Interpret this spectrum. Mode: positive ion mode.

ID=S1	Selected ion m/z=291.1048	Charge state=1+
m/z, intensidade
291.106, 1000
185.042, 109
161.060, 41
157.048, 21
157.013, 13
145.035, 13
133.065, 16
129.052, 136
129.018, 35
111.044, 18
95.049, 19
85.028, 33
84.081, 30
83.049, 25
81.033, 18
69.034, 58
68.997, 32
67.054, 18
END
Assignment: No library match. No formula scored well. Neutral losses: C6H10O5 to 129.052. Fragments with one fitting formula: 111.044 C6H7O2+, 95.049 C6H7O+, 85.028 C4H5O2+, 84.081 C5H10N+, 83.049 C5H7O+, 81.033 C5H5O+, 69.034 C4H5O+, 67.054 C5H7+. Elutes at 0.6 min. Energy setting: 60.

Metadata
Source: Cormus domestica
Mass spectrometer: Thermo Q Exactive Orbitrap
Time: T2 (ripening stage 2)
Material: fruit
Method: positive mode, data-dependent top5 MS2
Extract: ethanol:water 4:1
Sample: chromatography: Reversed phase; ACQUITY UPLC BEH C18 (100 x 2.1mm,1.7um)
Project: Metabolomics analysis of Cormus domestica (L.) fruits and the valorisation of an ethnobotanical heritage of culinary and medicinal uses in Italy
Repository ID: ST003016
